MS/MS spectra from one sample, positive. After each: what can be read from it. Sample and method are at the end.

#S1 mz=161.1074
91.054 | 51 C7H7+ (C3H6N2 lost) / 103.055 | 23 / 115.054 | 164 C9H7+ (CH6N2 lost) / 116.058 | 33 / 117.068 | 193 / 118.067 | 27 / 127.053 | 34 / 128.051 | 31 / 142.064 | 28 / 143.073 | 412 C10H9N+• / 144.081 | 999 C10H10N+ (NH3 lost) / 145.083 | 113 / 155.060 | 123
-> Likely Tryptamine, NCCc1c[nH]c2ccccc12 (C10H12N2, [M+H]+). Confidence 0.83. RT = 2.3 min.
Candidates for C10H12N2 [M+H]+, with the chance of each: 0.83 Tryptamine, NCCc1c[nH]c2ccccc12; 0.17 not listed

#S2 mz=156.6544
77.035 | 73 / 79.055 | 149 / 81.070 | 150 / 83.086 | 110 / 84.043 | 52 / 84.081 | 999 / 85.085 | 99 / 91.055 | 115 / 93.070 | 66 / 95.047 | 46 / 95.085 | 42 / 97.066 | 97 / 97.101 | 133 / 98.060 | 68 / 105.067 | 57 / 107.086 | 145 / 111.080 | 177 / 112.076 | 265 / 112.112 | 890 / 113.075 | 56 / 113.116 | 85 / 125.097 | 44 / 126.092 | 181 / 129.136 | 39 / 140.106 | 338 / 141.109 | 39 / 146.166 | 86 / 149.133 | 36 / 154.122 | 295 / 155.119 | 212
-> No formula scored well. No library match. RT = 4.3 min

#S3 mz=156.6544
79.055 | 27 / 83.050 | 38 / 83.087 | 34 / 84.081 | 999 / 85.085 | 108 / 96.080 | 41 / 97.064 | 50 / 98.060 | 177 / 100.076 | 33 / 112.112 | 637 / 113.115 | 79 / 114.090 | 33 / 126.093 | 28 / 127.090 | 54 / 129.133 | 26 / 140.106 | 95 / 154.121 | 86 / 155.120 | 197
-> No formula scored well. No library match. RT = 4.3 min

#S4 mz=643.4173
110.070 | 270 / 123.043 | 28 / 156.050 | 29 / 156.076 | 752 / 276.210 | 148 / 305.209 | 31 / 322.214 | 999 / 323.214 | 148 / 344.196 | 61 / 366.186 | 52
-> The ion at 322.214 would be the monomer if this is a proton-bound dimer. By mass alone: 156.076 C6H10N3O2+, 110.070 C5H8N3+. Often a marker: 110.070 (histidine immonium); isomers are possible. No formula scored well. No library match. RT = 4.8 min

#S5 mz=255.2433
79.054 | 33 / 81.070 | 96 C6H9+ / 83.085 | 93 C6H11+ / 93.070 | 75 C7H9+ / 95.085 | 42 C7H11+ / 97.101 | 41 C7H13+ / 98.060 | 34 / 107.086 | 132 C8H11+ / 121.101 | 53 C9H13+ / 149.132 | 283 / 150.136 | 26 / 167.143 | 44 C11H19O+ (C4H12N2 lost) / 196.170 | 74 C12H22NO+ (C3H9N lost) / 238.217 | 999 C15H28NO+ (NH3 lost) / 239.220 | 161 / 255.244 | 74 C15H31N2O+ precursor
-> A weak lead: FA 12:1 amide of 1,3-diaminopropane, C15H30N2O, [M+H]+. Confidence 0.69. RT = 4.9 min

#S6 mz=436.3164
95.060 | 228 C5H7N2+ / 112.086 | 200 C5H10N3+ / 140.079 | 36 / 175.081 | 35 / 183.110 | 37 / 199.122 | 41 C13H15N2+ / 217.134 | 66 C13H17N2O+ / 218.128 | 34 / 234.025 | 39 / 235.144 | 812 C13H19N2O2+ / 236.146 | 172 / 252.172 | 300 C15H24O3+• / 253.157 | 164 / 270.182 | 72 / 278.222 | 186 C16H28N3O+ / 279.224 | 54 / 418.305 | 999 C24H40N3O3+ (H2O lost) / 419.312 | 277 C24H41N3O3+• / 420.313 | 75 / 436.316 | 391 C24H42N3O4+ precursor
-> Best ion formula, uncertain: C24H42N3O4+. Class: Fatty Acyls. Confidence 0.87. RT = 4.9 min

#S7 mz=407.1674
81.070 | 94 C6H9+ / 95.086 | 48 C7H11+ / 105.070 | 54 C8H9+ / 107.086 | 73 C8H11+ / 119.085 | 42 C9H11+ / 120.011 | 355 C3H6NO2S+ / 121.101 | 74 C9H13+ / 122.026 | 844 C3H8NO2S+ / 123.030 | 44 / 124.023 | 49 C2H6NO5+ / 131.993 | 45 / 136.974 | 49 / 137.039 | 49 / 145.019 | 44 / 147.116 | 169 C11H15+ / 149.131 | 130 C11H17+ / 151.983 | 999 C3H6NO2S2+ / 152.985 | 68 / 153.999 | 163 C3H8NO2S2+ / 165.127 | 115 C11H17O+ / 167.143 | 45 C11H19O+ / 178.000 | 149 / 181.103 | 45 / 195.025 | 208 / 197.099 | 43 C11H17OS+ / 199.114 | 87 C11H19OS+ / 223.115 | 62 C13H19OS+ / 236.164 | 57 C14H22NO2+ / 240.141 | 290 C13H22NOS+ / 241.031 | 980 C6H13N2O4S2+ / 241.146 | 49 / 242.034 | 78 / 243.026 | 97 / 258.153 | 164 / 286.148 | 230 C14H24NO3S+ / 288.163 | 267 C14H26NO3S+
-> Probably FA 11:1 amide of cystine, C17H30N2O5S2, as [M+H]+. Confidence 0.70. RT = 5.0 min

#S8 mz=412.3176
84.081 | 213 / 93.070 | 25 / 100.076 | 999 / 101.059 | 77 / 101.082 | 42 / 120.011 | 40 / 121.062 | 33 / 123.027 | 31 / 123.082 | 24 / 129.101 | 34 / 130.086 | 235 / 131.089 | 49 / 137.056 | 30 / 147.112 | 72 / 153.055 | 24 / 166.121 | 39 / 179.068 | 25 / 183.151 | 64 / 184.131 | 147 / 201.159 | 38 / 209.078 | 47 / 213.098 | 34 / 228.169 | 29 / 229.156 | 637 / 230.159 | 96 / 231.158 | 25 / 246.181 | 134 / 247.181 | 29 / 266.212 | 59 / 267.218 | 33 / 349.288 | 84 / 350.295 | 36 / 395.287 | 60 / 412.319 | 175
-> By mass alone: 130.086 C6H12NO2+, 100.076 C5H10NO+, 84.081 C5H10N+. Often a marker: 84.081 (lysine or pipecolate immonium); isomers are possible. No formula scored well. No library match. RT = 5.1 min

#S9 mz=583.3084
83.085 | 23 / 107.084 | 29 / 126.022 | 999 C2H8NO3S+ / 127.023 | 35 / 128.018 | 53 CH6NO6+ / 149.132 | 151 C11H17+ / 167.142 | 58 C11H19O+ / 292.158 | 294 C13H26NO4S+ / 293.160 | 42
-> A weak lead: FA 11:1 amide of taurine, C13H25NO4S, [2M+H]+. Another ion of the same compound would help confirm this. Confidence 0.68. RT = 5.2 min

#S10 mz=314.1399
84.082 | 49 / 105.032 | 54 C7H5O+ / 127.076 | 51 / 148.004 | 999 C2H7NNaO3S+ / 210.187 | 82 / 277.216 | 47
-> C13H25NNaO4S+; most likely C13H25NO4S as [M+Na]+. No structure assigned. Confidence 0.80. RT = 5.2 min

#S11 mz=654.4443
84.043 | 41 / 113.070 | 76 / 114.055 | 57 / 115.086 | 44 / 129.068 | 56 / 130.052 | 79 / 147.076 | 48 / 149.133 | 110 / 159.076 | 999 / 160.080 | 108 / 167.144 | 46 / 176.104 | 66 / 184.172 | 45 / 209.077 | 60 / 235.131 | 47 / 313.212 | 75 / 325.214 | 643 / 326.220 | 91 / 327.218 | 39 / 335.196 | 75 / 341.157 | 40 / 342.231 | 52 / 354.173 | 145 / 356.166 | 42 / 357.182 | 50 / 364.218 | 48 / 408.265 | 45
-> By mass alone: 159.076 C6H11N2O3+, 114.055 C5H8NO2+, 113.070 C5H9N2O+. No formula scored well. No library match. RT = 5.4 min

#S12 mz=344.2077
79.053 | 82 / 81.069 | 80 C6H9+ / 93.070 | 77 C7H9+ / 97.026 | 32 / 107.085 | 139 C8H11+ / 113.070 | 35 / 114.054 | 999 C5H8NO2+ / 115.039 | 271 C5H7O3+ / 124.040 | 39 / 142.054 | 37 / 149.134 | 95 / 159.079 | 86 / 160.060 | 443 C6H10NO4+ / 161.045 | 159 C6H9O5+ / 178.071 | 359 C6H12NO5+ / 179.075 | 30
-> C17H30NO6+; most likely C17H29NO6 as [M+H]+. No structure assigned. Confidence 0.85. RT = 5.5 min.
Candidates for C17H29NO6 [M+H]+, with the chance of each: 0.14 C=CCCCCCCCCC(=O)NC(CCC(O)C(=O)O)C(=O)O (in silico); 0.04 C=CCCCCCCCCC(=O)NC(C(=O)O)C(O)CCC(=O)O (in silico); 0.82 not listed

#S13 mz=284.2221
82.065 | 50 C5H8N+ / 83.047 | 85 / 84.082 | 72 / 100.075 | 411 C5H10NO+ / 117.070 | 156 C9H9+ / 143.074 | 170 / 144.080 | 999 C10H10N+ / 145.086 | 50 C7H13O3+ / 155.058 | 91 / 268.091 | 95
-> Best ion formula, uncertain: C16H30NO3+. Confidence 0.50. RT = 6.2 min

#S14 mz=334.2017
107.085 | 30 / 122.061 | 40 C7H8NO+ / 123.044 | 32 / 133.030 | 33 / 139.039 | 316 C7H7O3+ / 149.133 | 31 / 150.055 | 119 C8H8NO2+ / 151.039 | 999 C8H7O3+ / 152.041 | 74 / 168.066 | 47 C8H10NO3+
-> Best ion formula, uncertain: C19H28NO4+. Confidence 0.87. RT = 6.3 min

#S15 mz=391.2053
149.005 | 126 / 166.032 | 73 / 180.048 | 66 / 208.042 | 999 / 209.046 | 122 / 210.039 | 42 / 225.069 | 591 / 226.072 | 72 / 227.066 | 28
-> Tentative formulas, best first: C21H31N2O3S+, score 0.51. If right, neutral C21H30N2O3S, [M+H]+. Under C21H31N2O3S+: assigned ions: 225.069 C10H13N2O2S+, 208.042 C10H10NO2S+, 180.048 C9H10NOS+, 166.032 C8H8NOS+, 149.005 C8H5OS+. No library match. RT = 6.5 min

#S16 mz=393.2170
123.040 | 34 / 159.093 | 33 / 181.073 | 89 C10H10N2Na+ / 182.059 | 59 C12H8NO+ / 188.074 | 32 / 210.052 | 54 C11H9NNaO2+ / 223.100 | 33 / 227.079 | 370 C11H12N2NaO2+ / 228.083 | 48 / 355.181 | 20 / 391.196 | 20 / 391.246 | 29 / 393.216 | 999 C22H30N2NaO3+ precursor
-> C22H30N2NaO3+; most likely C22H30N2O3 as [M+Na]+. No structure assigned. Confidence 0.90. RT = 6.7 min

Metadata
Acquired on: maXis
Run details: method: LC-MS/MS positive mode, maXis Q-ToF; material: synthetic N-acyl amide mixture from C11:1 fatty acid; run type: standard
Dataset: Synthetic mixtures of acyl amides
Tags: acyl amides, lipid
